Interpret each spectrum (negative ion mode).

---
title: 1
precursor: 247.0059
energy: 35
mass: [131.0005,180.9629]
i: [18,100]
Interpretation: Likely inorganic or metal-containing ion. Confidence 0.65.

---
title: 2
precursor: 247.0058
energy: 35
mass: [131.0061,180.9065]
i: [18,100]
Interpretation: Likely inorganic or metal-containing ion. Confidence 0.65.

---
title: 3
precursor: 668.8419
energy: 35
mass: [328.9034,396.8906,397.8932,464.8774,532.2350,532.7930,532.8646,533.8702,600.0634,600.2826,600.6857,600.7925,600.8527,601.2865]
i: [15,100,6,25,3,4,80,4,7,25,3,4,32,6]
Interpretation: Likely inorganic or metal-containing ion. Confidence 0.80.

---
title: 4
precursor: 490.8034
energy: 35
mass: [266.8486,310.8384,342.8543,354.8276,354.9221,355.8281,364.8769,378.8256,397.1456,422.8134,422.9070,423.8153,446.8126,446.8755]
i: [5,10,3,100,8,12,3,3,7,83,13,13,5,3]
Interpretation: Likely inorganic or metal-containing ion. Confidence 0.80.

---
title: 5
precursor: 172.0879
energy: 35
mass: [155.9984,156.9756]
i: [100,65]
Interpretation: Composition C10H10N3-; not identified further. This scan alone may not settle the call. Much of the strong signal is not assigned to this ion.

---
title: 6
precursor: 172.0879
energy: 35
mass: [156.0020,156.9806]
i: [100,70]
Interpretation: Composition C10H10N3-; not identified further. This scan alone may not settle the call. Much of the strong signal is not assigned to this ion.

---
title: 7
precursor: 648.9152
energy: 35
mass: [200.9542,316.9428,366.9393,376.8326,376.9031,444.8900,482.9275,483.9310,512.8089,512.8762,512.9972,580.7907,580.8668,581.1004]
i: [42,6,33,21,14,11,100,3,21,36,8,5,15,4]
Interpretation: Likely inorganic or metal-containing ion. Confidence 0.80.

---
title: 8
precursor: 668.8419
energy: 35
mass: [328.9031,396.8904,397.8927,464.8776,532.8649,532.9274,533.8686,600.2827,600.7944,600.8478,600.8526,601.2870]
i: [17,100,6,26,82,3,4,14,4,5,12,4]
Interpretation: Likely inorganic or metal-containing ion. Confidence 0.80.

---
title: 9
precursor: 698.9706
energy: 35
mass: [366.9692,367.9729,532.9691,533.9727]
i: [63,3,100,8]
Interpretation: Likely inorganic or metal-containing ion. Confidence 0.80.

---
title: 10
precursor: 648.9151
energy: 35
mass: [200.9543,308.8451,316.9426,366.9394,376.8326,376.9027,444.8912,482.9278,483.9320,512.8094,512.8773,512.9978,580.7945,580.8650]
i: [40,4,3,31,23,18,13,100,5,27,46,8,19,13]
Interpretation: Likely inorganic or metal-containing ion. Confidence 0.80.

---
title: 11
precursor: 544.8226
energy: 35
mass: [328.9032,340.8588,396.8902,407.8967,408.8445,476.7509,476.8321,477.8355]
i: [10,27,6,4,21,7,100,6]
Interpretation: Likely inorganic or metal-containing ion. Confidence 0.80.

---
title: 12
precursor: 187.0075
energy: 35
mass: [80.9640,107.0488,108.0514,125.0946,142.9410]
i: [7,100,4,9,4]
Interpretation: Ion C7H7O4S-, likely [M-H]- of C7H8O4S; structure open.

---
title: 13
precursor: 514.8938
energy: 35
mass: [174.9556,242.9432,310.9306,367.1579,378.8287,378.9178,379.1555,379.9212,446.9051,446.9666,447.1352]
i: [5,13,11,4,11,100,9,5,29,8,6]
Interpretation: Likely inorganic or metal-containing ion. Confidence 0.80.

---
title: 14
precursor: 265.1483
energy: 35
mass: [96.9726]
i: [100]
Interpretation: Ion formula probably C12H25O4S-. This scan alone may not settle the call. Much of the strong signal is not assigned to this ion.

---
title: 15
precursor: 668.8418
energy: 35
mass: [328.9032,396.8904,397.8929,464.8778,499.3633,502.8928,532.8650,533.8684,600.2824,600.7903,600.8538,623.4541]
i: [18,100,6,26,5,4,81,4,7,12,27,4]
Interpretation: Likely inorganic or metal-containing ion. Confidence 0.80.

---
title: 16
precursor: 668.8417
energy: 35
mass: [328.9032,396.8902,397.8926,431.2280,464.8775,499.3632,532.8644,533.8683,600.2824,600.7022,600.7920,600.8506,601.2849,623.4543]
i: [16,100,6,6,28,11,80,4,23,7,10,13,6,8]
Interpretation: Likely inorganic or metal-containing ion. Confidence 0.80.

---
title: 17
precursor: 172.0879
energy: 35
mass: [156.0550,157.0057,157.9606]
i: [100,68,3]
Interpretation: Composition C10H10N3-; not identified further. This scan alone may not settle the call. Much of the strong signal is not assigned to this ion.

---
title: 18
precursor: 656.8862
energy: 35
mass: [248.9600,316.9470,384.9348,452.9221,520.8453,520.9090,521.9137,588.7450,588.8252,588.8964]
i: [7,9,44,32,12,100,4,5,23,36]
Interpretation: Likely inorganic or metal-containing ion. Confidence 0.80.

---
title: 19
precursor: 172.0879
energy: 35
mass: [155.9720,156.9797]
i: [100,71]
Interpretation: Composition C10H10N3-; not identified further. This scan alone may not settle the call. Much of the strong signal is not assigned to this ion.

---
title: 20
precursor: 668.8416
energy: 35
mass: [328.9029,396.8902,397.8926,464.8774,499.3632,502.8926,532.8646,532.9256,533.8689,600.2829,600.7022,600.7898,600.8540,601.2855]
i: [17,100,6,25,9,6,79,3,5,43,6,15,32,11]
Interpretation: Likely inorganic or metal-containing ion. Confidence 0.80.

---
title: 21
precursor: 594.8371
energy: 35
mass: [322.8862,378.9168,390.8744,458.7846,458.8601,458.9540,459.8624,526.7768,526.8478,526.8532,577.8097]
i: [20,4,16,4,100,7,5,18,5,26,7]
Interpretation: Likely inorganic or metal-containing ion. Confidence 0.80.

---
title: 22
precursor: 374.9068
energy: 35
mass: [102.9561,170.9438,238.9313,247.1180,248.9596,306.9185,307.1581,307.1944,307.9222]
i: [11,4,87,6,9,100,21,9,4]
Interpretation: Reads as salt cluster ion (C5H5O10ClNa5-). Confidence 0.76.

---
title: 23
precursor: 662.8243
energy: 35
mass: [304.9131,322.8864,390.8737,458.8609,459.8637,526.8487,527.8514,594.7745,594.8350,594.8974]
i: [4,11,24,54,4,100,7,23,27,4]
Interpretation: Likely inorganic or metal-containing ion. Confidence 0.80.

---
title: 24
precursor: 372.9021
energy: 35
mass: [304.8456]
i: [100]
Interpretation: Likely inorganic or metal-containing ion. Confidence 0.65.

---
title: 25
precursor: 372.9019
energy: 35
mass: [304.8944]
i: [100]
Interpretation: Likely inorganic or metal-containing ion. Confidence 0.65.

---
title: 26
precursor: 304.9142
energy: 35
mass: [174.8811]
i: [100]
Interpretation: Likely inorganic or metal-containing ion. Confidence 0.65.

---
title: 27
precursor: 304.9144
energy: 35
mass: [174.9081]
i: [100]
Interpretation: Likely inorganic or metal-containing ion. Confidence 0.65.

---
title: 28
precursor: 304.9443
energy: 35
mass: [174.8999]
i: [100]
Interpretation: Likely inorganic or metal-containing ion. Confidence 0.65.

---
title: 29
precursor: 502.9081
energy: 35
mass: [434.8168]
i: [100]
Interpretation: Likely inorganic or metal-containing ion. Confidence 0.65.
